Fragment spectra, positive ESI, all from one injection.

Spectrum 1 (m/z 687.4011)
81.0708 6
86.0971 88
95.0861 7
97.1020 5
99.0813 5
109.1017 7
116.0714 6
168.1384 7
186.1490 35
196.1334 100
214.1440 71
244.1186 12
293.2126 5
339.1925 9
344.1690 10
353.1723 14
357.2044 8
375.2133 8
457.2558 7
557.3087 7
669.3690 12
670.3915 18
Low-mass fragments fit 116.0714 C5H10NO2+, 109.1017 C8H13+, 95.0861 C7H11+, 86.0971 C5H12N+, 81.0708 C6H9+. Often a marker: 86.0971 (leucine or isoleucine immonium); isomers are possible. RT 9.2 min.

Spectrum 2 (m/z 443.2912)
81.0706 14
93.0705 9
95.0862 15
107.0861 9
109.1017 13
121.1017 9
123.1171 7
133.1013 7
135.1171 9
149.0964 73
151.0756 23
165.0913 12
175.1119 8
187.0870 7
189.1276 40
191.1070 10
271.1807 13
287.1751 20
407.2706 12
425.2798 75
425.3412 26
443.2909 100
[M+H]+ of C26H38N2O4; best candidate, uncertain: CC1(O)CCC2(C)C(CCC3C2CCC2(C)C(C(=O)Cn4cc(C(=O)O)cn4)CCC32)C1. RT 9.2 min.
Chance of each structure for C26H38N2O4 [M+H]+: CC1(O)CCC2(C)C(CCC3C2CCC2(C)C(C(=O)Cn4cc(C(=O)O)cn4)CCC32)C1 (67%); other (33%)
Annotated peaks: 443.2909 precursor; 425.2798 C26H37N2O3+ loss of H2O; 407.2706 C26H35N2O2+ loss of 2 H2O; 287.1751 C17H23N2O2+ loss of C9H16O2; 271.1807 C17H23N2O+ loss of C9H16O3; 191.1070 C12H15O2+; 189.1276 C13H17O+; 187.0870 C11H11N2O+; 175.1119 C12H15O+; 165.0913 C10H13O2+; 151.0756 C9H11O2+; 149.0964 C10H13O+; 135.1171 C10H15+; 133.1013 C10H13+; 123.1171 C9H15+; 109.1017 C8H13+; 107.0861 C8H11+; 95.0862 C7H11+; 93.0705 C7H9+; 81.0706 C6H9+

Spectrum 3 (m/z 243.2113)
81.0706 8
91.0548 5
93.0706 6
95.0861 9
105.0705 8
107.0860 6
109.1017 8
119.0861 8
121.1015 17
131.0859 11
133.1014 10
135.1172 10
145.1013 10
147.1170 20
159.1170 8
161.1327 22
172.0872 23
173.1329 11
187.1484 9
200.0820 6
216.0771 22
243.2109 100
Best ion formula, uncertain: C18H27+. RT 9.2 min.
Annotated peaks: 243.2109 precursor; 187.1484 C14H19+ loss of C4H8; 173.1329 C13H17+ loss of C5H10; 161.1327 C12H17+ loss of C6H10; 159.1170 C12H15+ loss of C6H12; 147.1170 C11H15+ loss of C7H12; 145.1013 C11H13+ loss of C7H14; 135.1172 C10H15+ loss of C8H12; 133.1014 C10H13+ loss of C8H14; 131.0859 C10H11+ loss of C8H16; 119.0861 C9H11+ loss of C9H16; 109.1017 C8H13+ loss of C10H14; 107.0860 C8H11+ loss of C10H16; 105.0705 C8H9+ loss of C10H18; 95.0861 C7H11+ loss of C11H16; 93.0706 C7H9+ loss of C11H18; 91.0548 C7H7+ loss of C11H20; 81.0706 C6H9+ loss of C12H18

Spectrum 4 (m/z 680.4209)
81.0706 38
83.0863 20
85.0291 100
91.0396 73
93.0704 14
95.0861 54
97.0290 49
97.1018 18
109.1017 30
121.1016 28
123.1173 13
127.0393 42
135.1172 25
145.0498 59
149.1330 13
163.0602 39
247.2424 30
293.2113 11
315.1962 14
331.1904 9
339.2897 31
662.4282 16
Best ion formula, uncertain: C33H62NO13+. RT 9.2 min.
Annotated peaks: 339.2897 C21H39O3+; 331.1904 C20H27O4+; 315.1962 C20H27O3+; 293.2113 C18H29O3+; 247.2424 C18H31+; 163.0602 C6H11O5+; 149.1330 C11H17+; 145.0498 C6H9O4+; 135.1172 C10H15+; 127.0393 C6H7O3+; 123.1173 C9H15+; 109.1017 C8H13+; 97.1018 C7H13+; 97.0290 C5H5O2+; 95.0861 C7H11+; 93.0704 C7H9+; 91.0396 C3H7O3+; 85.0291 C4H5O2+; 83.0863 C6H11+; 81.0706 C6H9+

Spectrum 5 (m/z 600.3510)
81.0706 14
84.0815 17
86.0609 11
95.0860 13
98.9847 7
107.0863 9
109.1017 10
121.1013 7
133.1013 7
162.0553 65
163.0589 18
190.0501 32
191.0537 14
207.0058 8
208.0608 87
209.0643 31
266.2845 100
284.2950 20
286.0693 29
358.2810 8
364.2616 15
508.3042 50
Low-mass fragments fit 133.1013 C10H13+, 109.1017 C8H13+, 107.0863 C8H11+, 95.0860 C7H11+, 86.0609 C4H8NO+, 84.0815 C5H10N+, 81.0706 C6H9+. Often a marker: 84.0815 (lysine or pipecolate immonium); isomers are possible. RT 9.2 min.

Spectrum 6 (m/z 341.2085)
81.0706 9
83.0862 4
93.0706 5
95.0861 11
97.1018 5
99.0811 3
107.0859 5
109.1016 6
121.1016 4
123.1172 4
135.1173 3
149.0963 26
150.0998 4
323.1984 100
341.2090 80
Neutral losses: H2O to 323.1984. Ranked ion formulas (unconfirmed): C17H29N2O5+ 0.62; C20H30NaO3+ 0.12. If right, neutral C17H28N2O5, [M+H]+. Assuming C17H29N2O5+: fragments: 323.1984 C17H27N2O4+, 149.0963 C10H13O+, 123.1172 C9H15+, 109.1016 C8H13+, 107.0859 C8H11+, 97.1018 C7H13+, 95.0861 C7H11+, 93.0706 C7H9+, 81.0706 C6H9+. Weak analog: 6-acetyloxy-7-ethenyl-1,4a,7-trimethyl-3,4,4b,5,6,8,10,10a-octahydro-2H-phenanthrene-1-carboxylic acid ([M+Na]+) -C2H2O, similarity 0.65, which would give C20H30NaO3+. RT 9.3 min.

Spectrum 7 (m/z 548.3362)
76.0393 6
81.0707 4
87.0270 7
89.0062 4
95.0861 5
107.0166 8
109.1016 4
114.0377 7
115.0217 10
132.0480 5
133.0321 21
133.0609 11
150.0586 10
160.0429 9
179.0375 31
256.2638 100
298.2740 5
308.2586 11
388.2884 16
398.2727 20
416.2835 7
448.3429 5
Best ion formula, uncertain: C26H50N3O7S+. RT 9.3 min.
Annotated peaks: 416.2835 C22H42NO4S+ loss of C4H8N2O3; 398.2727 C22H40NO3S+ loss of C4H10N2O4; 388.2884 C21H42NO3S+ loss of C5H8N2O4; 308.2586 C19H34NO2+; 298.2740 C18H36NO2+; 256.2638 C16H34NO+; 179.0375 C6H11O4S+; 160.0429 C6H10NO2S+; 150.0586 C5H12NO2S+; 133.0609 C4H9N2O3+; 133.0321 C5H9O2S+; 132.0480 C5H10NOS+; 115.0217 C5H7OS+; 114.0377 C5H8NS+; 109.1016 C8H13+; 107.0166 C3H7O2S+; 95.0861 C7H11+; 89.0062 C3H5OS+; 87.0270 C4H7S+; 81.0707 C6H9+; 76.0393 C2H6NO2+

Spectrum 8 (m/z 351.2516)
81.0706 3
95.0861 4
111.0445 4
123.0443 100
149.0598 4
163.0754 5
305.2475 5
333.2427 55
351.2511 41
Ion C19H36NaO4+, likely [M+Na]+ of C19H36O4; structure open. Another ion of the same compound would help confirm this. RT 9.3 min.
Annotated peaks: 351.2511 precursor; 123.0443 C7H7O2+; 95.0861 C7H11+

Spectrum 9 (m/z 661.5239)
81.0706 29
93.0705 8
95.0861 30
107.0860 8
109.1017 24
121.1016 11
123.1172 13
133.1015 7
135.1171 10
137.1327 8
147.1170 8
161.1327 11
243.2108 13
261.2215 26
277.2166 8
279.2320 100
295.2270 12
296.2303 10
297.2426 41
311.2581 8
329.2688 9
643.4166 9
Ranked ion formulas (unconfirmed): C37H73O9+ 0.79. If right, neutral C37H72O9, [M+H]+. Assuming C37H73O9+: peaks explained: 329.2688 C19H37O4+, 311.2581 C19H35O3+, 297.2426 C18H33O3+, 295.2270 C18H31O3+, 279.2320 C18H31O2+, 277.2166 C18H29O2+, 261.2215 C18H29O+, 243.2108 C18H27+, 161.1327 C12H17+, 147.1170 C11H15+, 137.1327 C10H17+, 135.1171 C10H15+, 133.1015 C10H13+, 123.1172 C9H15+, 109.1017 C8H13+, 107.0860 C8H11+, 95.0861 C7H11+, 93.0705 C7H9+, 81.0706 C6H9+. RT 9.3 min.

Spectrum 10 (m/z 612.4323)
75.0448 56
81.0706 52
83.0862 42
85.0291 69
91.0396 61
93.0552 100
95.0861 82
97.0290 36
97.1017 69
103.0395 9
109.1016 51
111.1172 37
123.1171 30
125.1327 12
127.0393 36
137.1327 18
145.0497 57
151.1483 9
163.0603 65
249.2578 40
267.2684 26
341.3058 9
Ion C30H62NO11+, likely [M+NH4]+ of C30H58O11; structure open. RT 9.3 min.
Annotated peaks: 341.3058 C21H41O3+; 267.2684 C18H35O+; 249.2578 C18H33+; 163.0603 C6H11O5+; 151.1483 C11H19+; 145.0497 C6H9O4+; 137.1327 C10H17+; 127.0393 C6H7O3+; 125.1327 C9H17+; 123.1171 C9H15+; 111.1172 C8H15+; 109.1016 C8H13+; 103.0395 C4H7O3+; 97.1017 C7H13+; 97.0290 C5H5O2+; 95.0861 C7H11+; 93.0552 C3H9O3+; 91.0396 C3H7O3+; 85.0291 C4H5O2+; 83.0862 C6H11+; 81.0706 C6H9+; 75.0448 C3H7O2+

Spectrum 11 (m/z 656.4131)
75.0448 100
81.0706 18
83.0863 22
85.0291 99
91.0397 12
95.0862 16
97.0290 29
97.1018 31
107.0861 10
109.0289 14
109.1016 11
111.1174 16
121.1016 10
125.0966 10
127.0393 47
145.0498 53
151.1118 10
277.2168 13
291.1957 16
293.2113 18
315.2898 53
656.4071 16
Low-mass fragments fit 127.0393 C6H7O3+, 125.0966 C8H13O+, 111.1174 C8H15+, 109.1016 C8H13+, 109.0289 C6H5O2+, 107.0861 C8H11+, 97.1018 C7H13+, 97.0290 C5H5O2+, 95.0862 C7H11+, 91.0397 C3H7O3+, 85.0291 C4H5O2+, 83.0863 C6H11+, 81.0706 C6H9+, 75.0448 C3H7O2+. Ranked ion formulas (unconfirmed): C31H63NO11P+ 0.28. RT 9.3 min.

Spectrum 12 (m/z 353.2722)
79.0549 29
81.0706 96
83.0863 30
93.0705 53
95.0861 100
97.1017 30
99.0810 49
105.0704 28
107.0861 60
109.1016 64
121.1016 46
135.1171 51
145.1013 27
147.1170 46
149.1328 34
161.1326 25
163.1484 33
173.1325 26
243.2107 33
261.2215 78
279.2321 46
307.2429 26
Low-mass fragments fit 163.1484 C12H19+, 161.1326 C12H17+, 149.1328 C11H17+, 147.1170 C11H15+, 145.1013 C11H13+, 135.1171 C10H15+, 109.1016 C8H13+, 107.0861 C8H11+, 105.0704 C8H9+, 99.0810 C6H11O+, 97.1017 C7H13+, 95.0861 C7H11+, 93.0705 C7H9+, 83.0863 C6H11+, 81.0706 C6H9+, 79.0549 C6H7+. RT 9.4 min.

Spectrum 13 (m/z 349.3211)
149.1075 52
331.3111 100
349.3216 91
Ion C22H41N2O+, likely [M+H]+ of C22H40N2O; structure open. RT 9.4 min.
Annotated peaks: 349.3216 precursor; 331.3111 C22H39N2+ loss of H2O; 149.1075 C9H13N2+

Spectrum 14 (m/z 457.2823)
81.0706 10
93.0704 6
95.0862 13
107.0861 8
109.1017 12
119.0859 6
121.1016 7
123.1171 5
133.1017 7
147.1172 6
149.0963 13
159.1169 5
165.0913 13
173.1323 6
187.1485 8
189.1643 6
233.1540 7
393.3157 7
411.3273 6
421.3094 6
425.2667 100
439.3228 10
Low-mass fragments fit 173.1323 C13H17+, 159.1169 C12H15+, 149.0963 C10H13O+, 147.1172 C11H15+, 133.1017 C10H13+, 123.1171 C9H15+, 119.0859 C9H11+, 109.1017 C8H13+, 107.0861 C8H11+, 95.0862 C7H11+, 93.0704 C7H9+, 81.0706 C6H9+. RT 9.4 min.

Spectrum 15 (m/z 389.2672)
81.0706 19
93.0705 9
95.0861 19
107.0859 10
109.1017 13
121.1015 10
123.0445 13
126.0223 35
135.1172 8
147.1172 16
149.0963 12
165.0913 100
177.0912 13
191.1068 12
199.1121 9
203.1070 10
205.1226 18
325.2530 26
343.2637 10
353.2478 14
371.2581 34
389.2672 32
Ion C24H37O4+, likely [M+H]+ of C24H36O4; structure open. RT 9.4 min.
Chance of each structure for C24H36O4 [M+H]+: CC(=CCCC(C)CCCC1(C)CCc2c(C)c(O)c(C)c(C)c2O1)C(=O)O (in silico) (15%); other (85%)
Annotated peaks: 389.2672 precursor; 371.2581 C24H35O3+ loss of H2O; 353.2478 C24H33O2+ loss of 2 H2O; 343.2637 C23H35O2+ loss of CH2O2; 325.2530 C23H33O+ loss of CH2O2 + H2O; 205.1226 C13H17O2+ loss of C11H20O2; 203.1070 C13H15O2+ loss of C11H22O2; 199.1121 C14H15O+ loss of C10H22O3; 191.1068 C12H15O2+ loss of C12H22O2; 177.0912 C11H13O2+; 165.0913 C10H13O2+; 149.0963 C10H13O+; 147.1172 C11H15+; 135.1172 C10H15+; 123.0445 C7H7O2+; 109.1017 C8H13+; 107.0859 C8H11+; 95.0861 C7H11+; 93.0705 C7H9+; 81.0706 C6H9+

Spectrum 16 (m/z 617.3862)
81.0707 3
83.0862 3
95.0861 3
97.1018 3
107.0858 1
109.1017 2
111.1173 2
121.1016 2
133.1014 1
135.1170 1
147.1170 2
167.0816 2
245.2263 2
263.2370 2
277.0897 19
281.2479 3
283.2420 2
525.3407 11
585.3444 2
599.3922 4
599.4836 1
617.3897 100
Best ion formula, uncertain: C30H58NaO11+. RT 9.4 min.
Annotated peaks: 617.3897 precursor; 525.3407 C27H50NaO8+ loss of C3H8O3; 283.2420 C21H31+; 281.2479 C18H33O2+; 277.0897 C9H18NaO8+; 263.2370 C18H31O+; 245.2263 C18H29+; 147.1170 C11H15+; 135.1170 C10H15+; 133.1014 C10H13+; 111.1173 C8H15+; 109.1017 C8H13+; 107.0858 C8H11+; 97.1018 C7H13+; 95.0861 C7H11+; 83.0862 C6H11+; 81.0707 C6H9+

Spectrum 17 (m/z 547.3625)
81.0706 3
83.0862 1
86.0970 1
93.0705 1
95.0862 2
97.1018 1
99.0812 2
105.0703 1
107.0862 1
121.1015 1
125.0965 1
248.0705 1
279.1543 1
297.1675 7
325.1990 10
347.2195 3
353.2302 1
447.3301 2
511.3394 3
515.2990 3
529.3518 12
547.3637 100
Neutral losses: H2O to 529.3518. Low-mass fragments fit 125.0965 C8H13O+, 107.0862 C8H11+, 105.0703 C8H9+, 99.0812 C6H11O+, 97.1018 C7H13+, 95.0862 C7H11+, 93.0705 C7H9+, 86.0970 C5H12N+, 83.0862 C6H11+, 81.0706 C6H9+. RT 9.4 min.

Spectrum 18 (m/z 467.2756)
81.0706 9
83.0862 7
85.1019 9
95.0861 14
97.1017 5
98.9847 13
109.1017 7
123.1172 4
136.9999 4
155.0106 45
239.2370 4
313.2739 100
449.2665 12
Best ion formula, uncertain: C22H44O8P+. A better scan would help confirm this. RT 9.4 min.
Annotated peaks: 449.2665 C22H42O7P+ loss of H2O; 313.2739 C19H37O3+ loss of C3H7O5P; 239.2370 C16H31O+; 155.0106 C3H8O5P+; 136.9999 C3H6O4P+; 123.1172 C9H15+; 109.1017 C8H13+; 98.9847 H4O4P+; 97.1017 C7H13+; 95.0861 C7H11+; 85.1019 C6H13+; 83.0862 C6H11+; 81.0706 C6H9+

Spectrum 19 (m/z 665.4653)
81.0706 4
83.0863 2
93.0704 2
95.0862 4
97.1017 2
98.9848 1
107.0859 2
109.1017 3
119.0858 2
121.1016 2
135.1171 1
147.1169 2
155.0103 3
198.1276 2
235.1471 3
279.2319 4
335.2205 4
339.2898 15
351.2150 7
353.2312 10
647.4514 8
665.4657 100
Low-mass fragments fit 147.1169 C11H15+, 135.1171 C10H15+, 119.0858 C9H11+, 109.1017 C8H13+, 107.0859 C8H11+, 97.1017 C7H13+, 95.0862 C7H11+, 93.0704 C7H9+, 83.0863 C6H11+, 81.0706 C6H9+. RT 9.5 min.

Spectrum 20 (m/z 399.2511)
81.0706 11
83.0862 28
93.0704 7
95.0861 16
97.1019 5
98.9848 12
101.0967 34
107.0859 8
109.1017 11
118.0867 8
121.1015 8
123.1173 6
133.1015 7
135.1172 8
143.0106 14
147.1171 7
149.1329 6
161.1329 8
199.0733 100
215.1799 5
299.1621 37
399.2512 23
Likely Tri(butoxyethyl)phosphate, CCCCOCCOP(=O)(OCCOCCCC)OCCOCCCC (C18H39O7P, [M+H]+). RT 9.5 min.
Chance of each structure for C18H39O7P [M+H]+: Tri(butoxyethyl)phosphate, CCCCOCCOP(=O)(OCCOCCCC)OCCOCCCC (83%); other (17%)
Annotated peaks: 399.2512 precursor; 299.1621 C12H28O6P+ (piece *OP(=O)(OCCOCCCC)OCCOCCCC); 215.1799 C16H23+ loss of C2H17O7P; 199.0733 C6H16O5P+; 161.1329 C12H17+; 149.1329 C11H17+; 147.1171 C11H15+; 143.0106 C2H8O5P+; 135.1172 C10H15+; 133.1015 C10H13+; 123.1173 C9H15+; 109.1017 C8H13+; 107.0859 C8H11+; 101.0967 C6H13O+ (piece *CCOCCCC); 98.9848 H4O4P+; 97.1019 C7H13+; 95.0861 C7H11+; 93.0704 C7H9+; 83.0862 C6H11+; 81.0706 C6H9+

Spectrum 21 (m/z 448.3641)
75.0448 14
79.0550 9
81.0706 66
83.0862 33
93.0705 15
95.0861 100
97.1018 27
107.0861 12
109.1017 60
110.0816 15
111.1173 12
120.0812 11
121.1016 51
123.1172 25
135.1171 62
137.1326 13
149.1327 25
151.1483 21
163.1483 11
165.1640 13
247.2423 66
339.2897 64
[M+NH4]+ of C24H46O6; a weak lead is [2-(2,3-dihydroxypropoxy)-3-hydroxypropyl] octadec-9-enoate, CCCCCCCCC=CCCCCCCCC(=O)OCC(CO)OCC(O)CO or something close to it. RT 9.5 min.
Chance of each structure for C24H46O6 [M+NH4]+: Diglyceryl monooleate, CCCCCCCCC=CCCCCCCCC(=O)OCC(O)COCC(O)CO (23%); [2-(2,3-dihydroxypropoxy)-3-hydroxypropyl] octadec-9-enoate, CCCCCCCCC=CCCCCCCCC(=O)OCC(CO)OCC(O)CO (9%); CCCCCCCCC=CCCCCCCCC(=O)OC(CO)COCC(O)CO (8%); other (60%)
Annotated peaks: 339.2897 C21H39O3+ loss of C3H11NO3; 165.1640 C12H21+; 163.1483 C12H19+; 151.1483 C11H19+; 149.1327 C11H17+; 137.1326 C10H17+; 135.1171 C10H15+; 123.1172 C9H15+; 111.1173 C8H15+; 109.1017 C8H13+; 107.0861 C8H11+; 97.1018 C7H13+; 95.0861 C7H11+; 93.0705 C7H9+; 83.0862 C6H11+; 81.0706 C6H9+; 79.0550 C6H7+; 75.0448 C3H7O2+

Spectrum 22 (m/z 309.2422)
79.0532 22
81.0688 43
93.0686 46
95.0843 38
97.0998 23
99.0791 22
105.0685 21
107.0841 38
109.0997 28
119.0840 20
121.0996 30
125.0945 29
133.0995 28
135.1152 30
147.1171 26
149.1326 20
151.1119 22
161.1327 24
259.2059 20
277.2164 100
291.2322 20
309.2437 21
Ion formula C19H33O3+; adduct and structure open. A better scan would help confirm this. RT 9.5 min.

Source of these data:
Organism or sample type: Mus musculus
Instrument: Q Exactive
Preparation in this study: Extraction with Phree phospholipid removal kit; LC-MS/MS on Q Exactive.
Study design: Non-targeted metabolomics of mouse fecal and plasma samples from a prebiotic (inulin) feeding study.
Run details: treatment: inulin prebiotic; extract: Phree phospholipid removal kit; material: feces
Title: Plasma and Fecal Samples
